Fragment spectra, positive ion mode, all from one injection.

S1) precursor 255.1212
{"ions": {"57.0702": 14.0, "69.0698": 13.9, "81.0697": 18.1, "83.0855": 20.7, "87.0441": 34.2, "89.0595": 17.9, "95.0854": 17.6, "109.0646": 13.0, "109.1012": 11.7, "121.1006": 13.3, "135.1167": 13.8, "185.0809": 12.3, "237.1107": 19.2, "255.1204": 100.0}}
Losses from the precursor: H2O to 237.1107, C6H10O4 to 109.0646. Best ion formula, uncertain: C11H20NaO5+. The call may need more than this one scan. Observed at 1.4 min.

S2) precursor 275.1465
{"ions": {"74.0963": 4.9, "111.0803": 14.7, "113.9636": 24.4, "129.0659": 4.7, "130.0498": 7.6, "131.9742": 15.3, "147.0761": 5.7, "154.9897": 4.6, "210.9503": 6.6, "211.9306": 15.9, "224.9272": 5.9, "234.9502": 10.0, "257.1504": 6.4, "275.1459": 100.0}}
Ion formula C11H24NaO6+; adduct and structure open. Another ion of the same compound would help confirm this. Observed at 1.5 min.

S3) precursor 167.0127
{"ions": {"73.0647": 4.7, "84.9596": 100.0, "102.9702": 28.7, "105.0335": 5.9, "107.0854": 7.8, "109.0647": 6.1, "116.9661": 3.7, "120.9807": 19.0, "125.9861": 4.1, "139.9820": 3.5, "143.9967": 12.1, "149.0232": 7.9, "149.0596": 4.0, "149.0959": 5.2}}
Likely inorganic or metal-containing ion. Observed at 1.7 min.

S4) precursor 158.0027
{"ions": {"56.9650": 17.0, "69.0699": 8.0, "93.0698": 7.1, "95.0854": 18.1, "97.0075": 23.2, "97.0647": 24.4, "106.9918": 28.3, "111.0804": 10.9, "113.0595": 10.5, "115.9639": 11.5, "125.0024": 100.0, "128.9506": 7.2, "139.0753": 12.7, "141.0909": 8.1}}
No confident formula. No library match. Observed at 1.7 min.

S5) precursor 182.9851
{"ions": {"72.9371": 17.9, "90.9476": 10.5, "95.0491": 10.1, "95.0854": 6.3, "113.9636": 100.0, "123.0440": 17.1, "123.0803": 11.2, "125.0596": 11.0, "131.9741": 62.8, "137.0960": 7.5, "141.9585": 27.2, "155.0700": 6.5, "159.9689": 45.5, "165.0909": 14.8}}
Likely iron adduct ion: FeC5H7N2O2+. A better scan would help confirm this. Observed at 1.7 min.

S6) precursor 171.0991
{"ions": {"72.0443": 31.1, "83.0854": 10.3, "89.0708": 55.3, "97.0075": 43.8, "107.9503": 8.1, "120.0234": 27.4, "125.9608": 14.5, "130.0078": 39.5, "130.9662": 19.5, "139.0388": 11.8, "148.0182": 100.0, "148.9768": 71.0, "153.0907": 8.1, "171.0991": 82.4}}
No confident formula. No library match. Observed at 1.6 min.

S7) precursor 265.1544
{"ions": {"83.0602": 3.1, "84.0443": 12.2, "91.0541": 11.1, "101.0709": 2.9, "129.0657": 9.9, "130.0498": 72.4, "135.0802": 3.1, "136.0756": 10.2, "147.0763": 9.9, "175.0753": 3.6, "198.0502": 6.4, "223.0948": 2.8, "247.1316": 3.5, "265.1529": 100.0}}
Fragment formulas: 136.0756 C8H10NO+, 130.0498 C5H8NO3+, 91.0541 C7H7+, 84.0443 C4H6NO+. Likely formula C14H20N2O3 ([M+H]+, ion C14H21N2O3+). Class: Carboxylic acids and derivatives. Observed at 1.3 min.

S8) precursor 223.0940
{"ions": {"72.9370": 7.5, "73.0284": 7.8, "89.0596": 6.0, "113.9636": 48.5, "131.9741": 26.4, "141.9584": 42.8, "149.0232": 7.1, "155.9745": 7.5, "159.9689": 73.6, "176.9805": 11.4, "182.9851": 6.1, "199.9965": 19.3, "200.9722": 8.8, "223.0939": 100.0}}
Best ion formula, uncertain: C10H16NaO4+. Another ion of the same compound would help confirm this. Some main peaks are unassigned, so the spectrum may be mixed. Observed at 1.5 min.

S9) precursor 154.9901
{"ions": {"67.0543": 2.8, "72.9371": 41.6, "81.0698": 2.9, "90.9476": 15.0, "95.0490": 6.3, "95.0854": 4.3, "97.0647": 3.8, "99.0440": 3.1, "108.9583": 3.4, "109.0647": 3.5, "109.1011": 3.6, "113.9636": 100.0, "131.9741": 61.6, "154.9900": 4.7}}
Likely inorganic or metal-containing ion. Observed at 1.5 min.

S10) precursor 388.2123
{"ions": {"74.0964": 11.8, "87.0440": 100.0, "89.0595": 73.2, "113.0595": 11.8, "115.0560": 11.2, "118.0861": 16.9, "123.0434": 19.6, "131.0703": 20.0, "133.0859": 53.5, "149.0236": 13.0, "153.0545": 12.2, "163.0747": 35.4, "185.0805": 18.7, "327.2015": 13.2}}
Likely formula C22H29NO5 ([M+H]+, ion C22H30NO5+). A better scan would help confirm this. Observed at 1.6 min.
Structure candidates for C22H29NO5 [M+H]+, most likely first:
  0.31 CCOC(=O)c1cc(C(C)(C)C)oc1CNC(=O)c1c(C)oc2c1CCCC2
  0.69 none of these

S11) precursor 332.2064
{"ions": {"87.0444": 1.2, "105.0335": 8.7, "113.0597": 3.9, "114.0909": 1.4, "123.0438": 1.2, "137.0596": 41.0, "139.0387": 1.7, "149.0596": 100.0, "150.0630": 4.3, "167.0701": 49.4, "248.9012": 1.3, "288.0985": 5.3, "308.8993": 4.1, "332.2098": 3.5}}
Likely formula C16H26O6 ([M+NH4]+, ion C16H30NO6+). A better scan would help confirm this. Observed at 1.5 min.

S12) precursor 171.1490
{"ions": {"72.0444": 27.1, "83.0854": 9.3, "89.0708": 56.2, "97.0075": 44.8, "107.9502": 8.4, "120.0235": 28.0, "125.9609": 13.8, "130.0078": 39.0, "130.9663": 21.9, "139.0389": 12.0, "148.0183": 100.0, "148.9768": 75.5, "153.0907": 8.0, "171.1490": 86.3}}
Best ion formula, uncertain: C9H19N2O+. A better scan would help confirm this. Some main peaks are unassigned, so the spectrum may be mixed. Observed at 1.7 min.

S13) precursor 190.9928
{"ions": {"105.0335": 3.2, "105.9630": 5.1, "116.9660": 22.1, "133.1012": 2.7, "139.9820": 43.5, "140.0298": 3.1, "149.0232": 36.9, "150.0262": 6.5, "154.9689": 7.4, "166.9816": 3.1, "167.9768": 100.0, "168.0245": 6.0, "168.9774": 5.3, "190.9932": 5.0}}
Likely inorganic or metal-containing ion. Observed at 1.4 min.

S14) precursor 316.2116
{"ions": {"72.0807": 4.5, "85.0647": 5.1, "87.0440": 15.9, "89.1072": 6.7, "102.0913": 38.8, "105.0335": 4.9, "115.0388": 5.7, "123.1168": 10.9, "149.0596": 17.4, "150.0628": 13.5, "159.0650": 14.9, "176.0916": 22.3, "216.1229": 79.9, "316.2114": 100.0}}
Tentatively COC(=O)CCC(=O)OCCN1C(C)(C)CC(O)CC1(C)C (C16H29NO5, [M+H]+). Observed at 1.3 min.
Structure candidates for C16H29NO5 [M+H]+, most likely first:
  0.61 COC(=O)CCC(=O)OCCN1C(C)(C)CC(O)CC1(C)C
  0.06 C=C(CC(=O)OC)OOCCN1C(C)(C)CC(O)CC1(C)C
  0.03 COC(=O)CCC(=O)OCCN1C(C)(C)CCC(O)C1(C)C
  0.30 none of these

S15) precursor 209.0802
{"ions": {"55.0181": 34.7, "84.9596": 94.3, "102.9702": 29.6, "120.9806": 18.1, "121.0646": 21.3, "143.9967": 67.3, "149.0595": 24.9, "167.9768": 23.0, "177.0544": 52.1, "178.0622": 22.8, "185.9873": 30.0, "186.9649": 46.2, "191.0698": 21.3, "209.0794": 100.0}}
Losses from the precursor: H2O to 191.0698, CH4O to 177.0544, C2H4O2 to 149.0595. Ion formula C11H13O4+; adduct and structure open. A better scan would help confirm this. Observed at 1.7 min.

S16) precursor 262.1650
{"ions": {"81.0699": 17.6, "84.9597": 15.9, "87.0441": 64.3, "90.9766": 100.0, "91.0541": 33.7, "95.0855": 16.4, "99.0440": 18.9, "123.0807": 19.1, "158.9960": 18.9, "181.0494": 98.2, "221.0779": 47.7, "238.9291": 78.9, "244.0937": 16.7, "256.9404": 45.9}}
Fragment formulas: 123.0807 C8H11O+, 99.0440 C5H7O2+, 91.0541 C7H7+, 87.0441 C4H7O2+. Best ion formula, uncertain: C12H24NO5+. Observed at 1.7 min.

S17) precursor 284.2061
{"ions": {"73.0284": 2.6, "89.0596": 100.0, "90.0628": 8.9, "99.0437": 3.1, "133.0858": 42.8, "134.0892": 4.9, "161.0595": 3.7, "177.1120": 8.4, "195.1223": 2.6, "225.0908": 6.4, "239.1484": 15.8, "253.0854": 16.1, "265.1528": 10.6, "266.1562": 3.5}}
Losses from the precursor: C2H7N to 239.1484. Peaks explained: 133.0858 C6H13O3+, 89.0596 C4H9O2+. Tentatively 3,6,9,12,15-Pentaoxaheptadecan-1-ol, CCOCCOCCOCCOCCOCCO (C12H26O6, [M+NH4]+). Observed at 1.5 min.
Structure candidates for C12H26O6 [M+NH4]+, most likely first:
  0.52 3,6,9,12,15-Pentaoxaheptadecan-1-ol, CCOCCOCCOCCOCCOCCO
  0.48 none of these

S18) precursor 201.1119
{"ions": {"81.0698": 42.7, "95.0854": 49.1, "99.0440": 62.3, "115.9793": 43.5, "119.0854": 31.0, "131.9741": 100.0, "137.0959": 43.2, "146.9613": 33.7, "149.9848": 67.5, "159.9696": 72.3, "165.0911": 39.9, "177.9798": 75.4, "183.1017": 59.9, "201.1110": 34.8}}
Losses from the precursor: H2O to 183.1017, 2 H2O to 165.0911, CH2O2 + H2O to 137.0959. Main product ions: 183.1017 C10H15O3+, 137.0959 C9H13O+, 99.0440 C5H7O2+, 95.0854 C7H11+. Best ion formula, uncertain: C10H17O4+. Observed at 1.4 min.

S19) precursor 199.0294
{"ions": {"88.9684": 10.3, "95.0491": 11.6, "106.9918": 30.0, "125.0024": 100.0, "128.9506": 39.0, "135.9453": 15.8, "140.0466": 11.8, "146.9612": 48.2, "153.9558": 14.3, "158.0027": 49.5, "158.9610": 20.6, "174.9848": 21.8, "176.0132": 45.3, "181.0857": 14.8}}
No confident formula. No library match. Observed at 1.5 min.

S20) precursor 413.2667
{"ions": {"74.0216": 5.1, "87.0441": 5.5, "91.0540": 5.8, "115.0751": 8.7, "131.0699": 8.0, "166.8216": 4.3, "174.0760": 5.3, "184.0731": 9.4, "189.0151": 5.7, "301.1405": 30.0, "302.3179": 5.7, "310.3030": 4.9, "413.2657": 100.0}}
Small ions: 174.0760 C7H12NO4+, 131.0699 C6H11O3+, 115.0751 C6H11O2+, 91.0540 C7H7+, 87.0441 C4H7O2+. Often a marker: 91.0540 (benzyl or tropylium); isomers are possible. No confident formula. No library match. Observed at 1.4 min.

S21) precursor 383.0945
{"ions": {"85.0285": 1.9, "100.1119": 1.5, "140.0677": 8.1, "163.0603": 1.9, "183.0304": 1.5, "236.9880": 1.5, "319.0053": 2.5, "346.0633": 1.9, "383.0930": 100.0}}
Best ion formula, uncertain: C15H20NaO10+. A better scan would help confirm this. Observed at 1.5 min.

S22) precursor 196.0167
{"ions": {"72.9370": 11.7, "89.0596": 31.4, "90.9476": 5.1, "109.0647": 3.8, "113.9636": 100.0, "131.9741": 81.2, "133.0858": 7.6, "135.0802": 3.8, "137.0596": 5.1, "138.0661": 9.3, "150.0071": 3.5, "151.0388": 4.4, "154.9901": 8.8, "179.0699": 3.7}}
Likely iron adduct ion: FeC6H10N3O+. Observed at 1.5 min.

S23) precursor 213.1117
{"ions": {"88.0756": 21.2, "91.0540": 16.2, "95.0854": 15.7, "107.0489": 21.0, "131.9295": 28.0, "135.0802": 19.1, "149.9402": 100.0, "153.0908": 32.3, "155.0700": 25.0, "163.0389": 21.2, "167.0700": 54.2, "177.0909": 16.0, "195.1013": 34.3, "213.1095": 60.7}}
Losses from the precursor: H2O to 195.1013, 2 H2O to 177.0909, C2H6O to 167.0700, C2H4O2 to 153.0908. Small ions: 155.0700 C8H11O3+, 135.0802 C9H11O+, 107.0489 C7H7O+, 91.0540 C7H7+, 88.0756 C4H10NO+. Often a marker: 91.0540 (benzyl or tropylium); isomers are possible. No confident formula. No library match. Observed at 1.6 min.

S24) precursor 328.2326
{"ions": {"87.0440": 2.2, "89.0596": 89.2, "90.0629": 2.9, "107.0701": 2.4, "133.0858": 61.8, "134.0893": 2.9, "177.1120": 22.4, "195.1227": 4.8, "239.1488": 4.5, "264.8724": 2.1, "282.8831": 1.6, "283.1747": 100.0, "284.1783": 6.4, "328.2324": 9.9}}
Losses from the precursor: C2H7N to 283.1747. Fragment formulas: 283.1747 C12H27O7+, 89.0596 C4H9O2+. Tentatively CCOCCOCCOCCOCCOCCOCCO (C14H30O7, [M+NH4]+). Class: Organooxygen compounds. Observed at 1.6 min.
Structure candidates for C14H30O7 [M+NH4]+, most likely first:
  0.63 CCOCCOCCOCCOCCOCCOCCO
  0.37 none of these

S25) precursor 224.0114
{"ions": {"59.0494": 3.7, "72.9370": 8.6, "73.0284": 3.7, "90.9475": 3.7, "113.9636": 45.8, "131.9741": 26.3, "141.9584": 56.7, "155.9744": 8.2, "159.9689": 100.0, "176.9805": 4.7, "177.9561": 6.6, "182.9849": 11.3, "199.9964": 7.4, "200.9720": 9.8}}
Likely iron adduct ion: FeC7H10N3O2+. Observed at 1.6 min.

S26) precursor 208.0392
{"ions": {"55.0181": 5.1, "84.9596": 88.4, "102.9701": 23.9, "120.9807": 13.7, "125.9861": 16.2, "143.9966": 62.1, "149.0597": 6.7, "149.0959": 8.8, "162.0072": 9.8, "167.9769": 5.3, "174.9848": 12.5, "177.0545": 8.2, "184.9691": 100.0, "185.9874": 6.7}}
Small ions: 55.0181 C3H3O+. No confident formula. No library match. Observed at 1.4 min.

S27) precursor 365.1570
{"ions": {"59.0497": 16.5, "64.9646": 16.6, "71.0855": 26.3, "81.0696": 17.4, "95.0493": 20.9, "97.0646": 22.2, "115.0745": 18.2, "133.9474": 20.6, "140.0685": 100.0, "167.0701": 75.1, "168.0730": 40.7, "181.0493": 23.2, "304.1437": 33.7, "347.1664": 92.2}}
Best ion formula, uncertain: C14H30KO8+. Another ion of the same compound would help confirm this. Observed at 1.5 min.

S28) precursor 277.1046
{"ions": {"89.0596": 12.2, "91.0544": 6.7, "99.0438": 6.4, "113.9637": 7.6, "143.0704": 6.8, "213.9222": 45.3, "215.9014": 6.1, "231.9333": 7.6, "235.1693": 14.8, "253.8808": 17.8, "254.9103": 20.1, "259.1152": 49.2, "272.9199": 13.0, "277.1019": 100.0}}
Small ions: 143.0704 C7H11O3+, 99.0438 C5H7O2+, 91.0544 C7H7+, 89.0596 C4H9O2+. Often a marker: 89.0596 (polyethylene glycol unit); isomers are possible. No confident formula. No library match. Observed at 1.6 min.

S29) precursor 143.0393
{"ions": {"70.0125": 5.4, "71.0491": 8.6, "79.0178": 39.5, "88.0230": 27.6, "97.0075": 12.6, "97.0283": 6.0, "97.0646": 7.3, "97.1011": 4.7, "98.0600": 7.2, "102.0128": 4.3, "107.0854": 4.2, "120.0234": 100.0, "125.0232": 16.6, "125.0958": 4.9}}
Small ions: 98.0600 C5H8NO+, 97.0646 C6H9O+, 71.0491 C4H7O+. No confident formula. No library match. Observed at 1.6 min.

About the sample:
Source given for the study: built environment
Acquired on: Q Exactive
Extract: 50% ethanol
Method: C18 positive ESI Q Exactive Plus
Setting: research building
Material: cloth surface swab
Surface location: floor_lab
Data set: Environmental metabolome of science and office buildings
Tags: built environment
